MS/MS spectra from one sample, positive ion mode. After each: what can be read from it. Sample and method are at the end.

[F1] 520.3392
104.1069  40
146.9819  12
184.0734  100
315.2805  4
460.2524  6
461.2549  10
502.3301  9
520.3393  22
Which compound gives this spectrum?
A weak lead: LPC 18:2, C26H50NO7P, [M+H]+. Retention 7.2 min.
Peak formulas, by exact mass: m/z 520.3393 precursor; m/z 502.3301 C26H49NO6P+ loss of H2O; m/z 184.0734 C5H15NO4P+; m/z 104.1069 C5H14NO+

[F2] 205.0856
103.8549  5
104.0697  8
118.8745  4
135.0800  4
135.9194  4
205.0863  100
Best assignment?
Tentative composition C12H13O3+. This scan alone may not settle the call. Retention 7.3 min.

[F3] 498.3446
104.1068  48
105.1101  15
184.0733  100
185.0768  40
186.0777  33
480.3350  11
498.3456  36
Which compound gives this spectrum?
Tentative composition C24H51NO7P+. The selected precursor is its M+2 isotope peak. Retention 7.6 min.

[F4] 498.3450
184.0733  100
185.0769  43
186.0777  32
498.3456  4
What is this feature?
Tentative composition C24H51NO7P+. Class: Glycerophospholipids. The selected precursor is its M+2 isotope peak. Retention 7.2 min.

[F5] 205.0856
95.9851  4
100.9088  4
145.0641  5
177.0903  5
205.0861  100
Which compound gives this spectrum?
C12H13O3+; most likely C12H12O3 as [M+H]+. No structure assigned. Retention 7.4 min.
Peak formulas, by exact mass: m/z 205.0861 precursor; m/z 177.0903 C11H13O2+ loss of CO; m/z 145.0641 C10H9O+ loss of C2H4O2; m/z 95.9851 C4O3+•

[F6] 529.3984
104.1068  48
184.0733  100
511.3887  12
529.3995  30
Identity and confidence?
Losses from the precursor: H2O to 511.3887. Formula candidates: C32H53N2O4+ (89% of fragment height); C25H58N2O7P+ (100% of fragment height). The first would be C32H52N2O4 as [M+H]+. Under C32H53N2O4+: fragment formulas: 511.3887 C32H51N2O3+, 104.1068 C5H14NO+. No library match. Retention 7.9 min.

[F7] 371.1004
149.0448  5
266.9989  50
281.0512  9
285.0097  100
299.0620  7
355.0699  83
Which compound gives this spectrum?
Likely siloxane background ion. This scan alone may not settle the call. Retention 7.8 min.

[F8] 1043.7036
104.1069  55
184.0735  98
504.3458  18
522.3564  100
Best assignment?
Ion formula C52H105N2O14P2+; adduct and structure open. Class: Glycerophospholipids. Retention 7.8 min.
Peak formulas, by exact mass: m/z 184.0735 C5H15NO4P+; m/z 104.1069 C5H14NO+

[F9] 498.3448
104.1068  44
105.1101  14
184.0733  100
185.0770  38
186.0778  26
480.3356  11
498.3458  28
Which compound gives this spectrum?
Tentative composition C24H51NO7P+. The selected precursor is its M+2 isotope peak. Retention 7.5 min.

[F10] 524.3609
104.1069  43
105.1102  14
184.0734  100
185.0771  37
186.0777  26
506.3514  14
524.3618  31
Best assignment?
Ion formula C26H53NO7P+; adduct and structure open. Class: Glycerophospholipids. The selected precursor is its M+2 isotope peak. Retention 7.7 min.

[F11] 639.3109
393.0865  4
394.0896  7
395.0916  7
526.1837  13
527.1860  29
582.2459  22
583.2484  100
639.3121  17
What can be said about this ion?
Losses from the precursor: C4H8 to 583.2484. Formula candidates: C31H47N2O12+ (68% of fragment height). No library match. Retention 7.9 min.

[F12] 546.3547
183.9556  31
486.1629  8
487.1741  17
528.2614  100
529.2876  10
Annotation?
Ion formula C28H53NO7P+; adduct and structure open. This scan alone may not settle the call. Some main peaks are unassigned, so the spectrum may be mixed. Retention 7.4 min.

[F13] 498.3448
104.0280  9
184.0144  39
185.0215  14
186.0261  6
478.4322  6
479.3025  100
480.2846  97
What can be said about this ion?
Tentative composition C24H51NO7P+. The selected precursor is its M+2 isotope peak. Retention 7.5 min.

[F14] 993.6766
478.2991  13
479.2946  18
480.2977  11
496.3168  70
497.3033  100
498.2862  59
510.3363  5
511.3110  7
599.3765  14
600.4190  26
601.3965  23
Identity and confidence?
Tentative composition C48H101N2O14P2+. The selected precursor is its M+2 isotope peak. Retention 7.5 min.

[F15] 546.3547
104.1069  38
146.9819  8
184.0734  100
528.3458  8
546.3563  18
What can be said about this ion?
Likely the lipid LPC 20:3 (C28H52NO7P, [M+H]+). Retention 7.4 min.
Peak formulas, by exact mass: m/z 546.3563 precursor; m/z 528.3458 C28H51NO6P+ loss of H2O; m/z 184.0734 C5H15NO4P+; m/z 104.1069 C5H14NO+

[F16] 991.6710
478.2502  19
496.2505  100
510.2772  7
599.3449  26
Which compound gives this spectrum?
Ion formula C48H101N2O14P2+; adduct and structure open. This scan alone may not settle the call. Retention 7.5 min.

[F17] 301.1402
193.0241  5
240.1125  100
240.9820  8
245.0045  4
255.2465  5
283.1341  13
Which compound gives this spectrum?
Tentatively 2-O-butan-2-yl 1-O-butyl benzene-1,2-dicarboxylate, CCCCOC(=O)c1ccccc1C(=O)OC(C)CC or a related isomer (C16H22O4, [M+Na]+). Class: Benzene and substituted derivatives. This ion alone may not settle the call. Retention 7.1 min.
Peak formulas, by exact mass: m/z 240.1125 C14H17NaO2+•

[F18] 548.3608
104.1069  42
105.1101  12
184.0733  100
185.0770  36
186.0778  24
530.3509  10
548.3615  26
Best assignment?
A weak lead: LPC 20:3, C28H52NO7P, [M+H]+. The selected precursor is its M+2 isotope peak. Retention 7.3 min.

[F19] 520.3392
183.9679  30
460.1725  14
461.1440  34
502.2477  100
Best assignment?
Ion formula C26H51NO7P+; adduct and structure open. This scan alone may not settle the call. Some main peaks are unassigned, so the spectrum may be mixed. Retention 7.3 min.

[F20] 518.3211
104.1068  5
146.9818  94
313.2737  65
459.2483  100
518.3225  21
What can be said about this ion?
A weak lead: LPC 16:0, C24H50NO7P, [M+Na]+. Retention 7.3 min.
Peak formulas, by exact mass: m/z 518.3225 precursor; m/z 459.2483 C21H41NaO7P+ loss of C3H9N; m/z 313.2737 C19H37O3+; m/z 146.9818 C2H5NaO4P+; m/z 104.1068 C5H14NO+

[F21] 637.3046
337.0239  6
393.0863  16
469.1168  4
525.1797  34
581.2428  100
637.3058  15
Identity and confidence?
Tentative composition C33H51O8P2+. This ion alone may not settle the call. Retention 8.0 min.
Peak formulas, by exact mass: m/z 637.3058 precursor; m/z 581.2428 C29H43O8P2+ loss of C4H8; m/z 525.1797 C25H35O8P2+ loss of C8H16; m/z 469.1168 C21H27O8P2+ loss of C12H24; m/z 393.0863 C15H23O8P2+; m/z 337.0239 C11H15O8P2+

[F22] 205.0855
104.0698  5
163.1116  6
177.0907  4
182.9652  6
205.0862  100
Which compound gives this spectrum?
Tentative composition C12H13O3+. This scan alone may not settle the call. Retention 8.0 min.

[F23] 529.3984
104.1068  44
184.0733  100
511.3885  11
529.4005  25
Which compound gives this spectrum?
Losses from the precursor: H2O to 511.3885. By mass alone: 104.1068 C5H14NO+. Commonly read as 104.1068 (choline), though other structures fit. Formula candidates: C25H58N2O7P+ (100% of fragment height). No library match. Retention 8.0 min.

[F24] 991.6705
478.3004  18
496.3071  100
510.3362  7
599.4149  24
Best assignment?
Ion formula C48H101N2O14P2+; adduct and structure open. This scan alone may not settle the call. Retention 7.6 min.
Peak formulas, by exact mass: m/z 496.3071 C30H42NO5+

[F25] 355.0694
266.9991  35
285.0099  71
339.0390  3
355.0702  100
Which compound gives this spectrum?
Likely siloxane background ion. Retention 7.9 min.

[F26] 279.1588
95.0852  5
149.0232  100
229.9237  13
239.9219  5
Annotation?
Tentatively Dibutyl phthalate, CCCCOC(=O)c1ccccc1C(=O)OCCCC or a related isomer (C16H22O4, [M+H]+). Class: Benzene and substituted derivatives. Retention 8.1 min.
Peak formulas, by exact mass: m/z 149.0232 C8H5O3+ loss of C8H18O; m/z 95.0852 C7H11+ loss of C9H12O4
Chance of each structure for C16H22O4 [M+H]+: 0.50 Dibutyl phthalate, CCCCOC(=O)c1ccccc1C(=O)OCCCC; 0.07 Diisobutyl phthalate, CC(C)COC(=O)c1ccccc1C(=O)OCC(C)C; 0.05 MEHP, CCCCC(CC)COC(=O)c1ccccc1C(=O)O; 0.38 something else

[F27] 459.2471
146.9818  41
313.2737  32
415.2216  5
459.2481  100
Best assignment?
Tentatively C=COP(=O)(O)OCC(O)COC(=O)CCCCCCCCCCCCCCC or a related isomer (C21H41O7P, [M+Na]+). Class: Glycerophospholipids. Retention 7.6 min.
Peak formulas, by exact mass: m/z 459.2481 precursor; m/z 415.2216 C19H37NaO6P+ loss of C2H4O; m/z 313.2737 C19H37O3+ loss of C2H4NaO4P; m/z 146.9818 C2H5NaO4P+
Chance of each structure for C21H41O7P [M+Na]+: 0.25 C=COP(=O)(O)OCC(O)COC(=O)CCCCCCCCCCCCCCC; 0.10 CCCCCCCCCCCCCCCC(=O)OCC(O)COP1(=O)OCCO1 (in silico); 0.65 something else

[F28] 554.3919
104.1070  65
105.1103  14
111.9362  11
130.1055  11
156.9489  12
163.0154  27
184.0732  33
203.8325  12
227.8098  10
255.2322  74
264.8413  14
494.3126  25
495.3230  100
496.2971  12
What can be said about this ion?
Tentative composition C26H57N3O7P+. This scan alone may not settle the call. Retention 7.7 min.
Peak formulas, by exact mass: m/z 255.2322 C16H31O2+; m/z 184.0732 C5H15NO4P+; m/z 163.0154 C5H8O4P+; m/z 104.1070 C5H14NO+

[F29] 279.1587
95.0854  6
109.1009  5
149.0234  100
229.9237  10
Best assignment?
Tentatively Dibutyl phthalate, CCCCOC(=O)c1ccccc1C(=O)OCCCC or a related isomer (C16H22O4, [M+H]+). Class: Benzene and substituted derivatives. Retention 7.9 min.
Peak formulas, by exact mass: m/z 149.0234 C8H5O3+ loss of C8H18O; m/z 109.1009 C8H13+ loss of C8H10O4; m/z 95.0854 C7H11+ loss of C9H12O4
Chance of each structure for C16H22O4 [M+H]+: 0.51 Dibutyl phthalate, CCCCOC(=O)c1ccccc1C(=O)OCCCC; 0.07 Diisobutyl phthalate, CC(C)COC(=O)c1ccccc1C(=O)OCC(C)C; 0.05 MEHP, CCCCC(CC)COC(=O)c1ccccc1C(=O)O; 0.37 something else

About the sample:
Organism: Homo sapiens
MS platform: LTQ Velos ETD
Study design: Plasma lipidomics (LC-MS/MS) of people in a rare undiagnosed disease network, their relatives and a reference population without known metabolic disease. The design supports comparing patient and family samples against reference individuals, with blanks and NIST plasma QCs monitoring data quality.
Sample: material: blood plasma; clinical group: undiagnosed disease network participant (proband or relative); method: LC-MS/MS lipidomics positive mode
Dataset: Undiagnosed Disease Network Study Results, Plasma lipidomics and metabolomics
